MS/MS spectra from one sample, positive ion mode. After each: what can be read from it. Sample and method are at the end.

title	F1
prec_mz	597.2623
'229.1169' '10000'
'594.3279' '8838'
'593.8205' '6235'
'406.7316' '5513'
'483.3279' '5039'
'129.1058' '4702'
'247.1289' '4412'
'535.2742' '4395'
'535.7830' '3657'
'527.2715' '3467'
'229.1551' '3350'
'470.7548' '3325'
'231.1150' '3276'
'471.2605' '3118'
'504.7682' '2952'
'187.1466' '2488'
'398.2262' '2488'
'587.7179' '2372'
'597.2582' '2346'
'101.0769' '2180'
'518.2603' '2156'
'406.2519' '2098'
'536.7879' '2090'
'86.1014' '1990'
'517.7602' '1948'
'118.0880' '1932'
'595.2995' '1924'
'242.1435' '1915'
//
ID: Tentative composition C28H41N2O12+. tR 3.2 min.

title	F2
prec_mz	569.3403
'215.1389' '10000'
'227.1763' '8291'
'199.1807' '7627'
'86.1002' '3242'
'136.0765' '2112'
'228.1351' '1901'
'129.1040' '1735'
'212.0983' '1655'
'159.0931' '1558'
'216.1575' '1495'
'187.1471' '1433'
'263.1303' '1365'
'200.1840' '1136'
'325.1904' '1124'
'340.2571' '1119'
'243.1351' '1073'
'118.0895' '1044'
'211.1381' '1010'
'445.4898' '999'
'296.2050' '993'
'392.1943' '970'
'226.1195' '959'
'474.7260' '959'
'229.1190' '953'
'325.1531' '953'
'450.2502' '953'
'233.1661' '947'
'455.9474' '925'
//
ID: By mass alone: 136.0765 C8H10NO+. Often a marker: 136.0765 (tyrosine immonium); isomers are possible. tR 3.5 min.

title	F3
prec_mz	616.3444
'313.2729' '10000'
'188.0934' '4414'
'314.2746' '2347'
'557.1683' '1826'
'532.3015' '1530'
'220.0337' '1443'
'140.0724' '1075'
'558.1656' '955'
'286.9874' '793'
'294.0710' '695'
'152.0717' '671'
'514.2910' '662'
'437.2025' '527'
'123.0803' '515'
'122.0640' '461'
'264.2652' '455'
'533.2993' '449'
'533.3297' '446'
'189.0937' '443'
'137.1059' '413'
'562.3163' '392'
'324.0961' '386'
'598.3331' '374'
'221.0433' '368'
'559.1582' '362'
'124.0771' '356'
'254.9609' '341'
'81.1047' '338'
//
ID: Likely formula C27H54NO12P ([M+H]+, ion C27H55NO12P+). tR 6.5 min.
Ranked candidates for C27H54NO12P [M+H]+: 41% CCCCCCCCCCCCCCCC(=O)OCC(O)COP(=O)(O)OCCNCC1(O)OCC(O)C(O)C1O; 13% CCCCCCCCCCCCCCCC(=O)OC(CO)COP(=O)(O)OCCNCC1(O)OCC(O)C(O)C1O; 46% other
Fragment ions: 532.3015 = C26H47NO8P+ (CH8O4 lost); 514.2910 = C26H45NO7P+; 313.2729 = C19H37O3+; 123.0803 = C8H11O+

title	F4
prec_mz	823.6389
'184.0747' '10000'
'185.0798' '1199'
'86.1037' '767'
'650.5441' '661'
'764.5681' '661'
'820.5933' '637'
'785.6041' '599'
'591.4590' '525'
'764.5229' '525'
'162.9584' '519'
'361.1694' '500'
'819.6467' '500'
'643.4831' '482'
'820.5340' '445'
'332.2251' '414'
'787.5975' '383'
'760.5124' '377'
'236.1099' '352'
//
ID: Tentatively the lipid PC O-40:5 (C48H88NO7P, [M+H]+). The selected precursor is its M+1 isotope peak. tR 10.4 min.

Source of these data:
Species: Homo sapiens
Mass spectrometer: maXis
Clinical group: cystic fibrosis
Method: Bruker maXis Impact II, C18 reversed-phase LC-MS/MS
Extract: ethyl acetate and methanol
Material: sputum
Project: Longitudinal CF Sputum Samples
Accession: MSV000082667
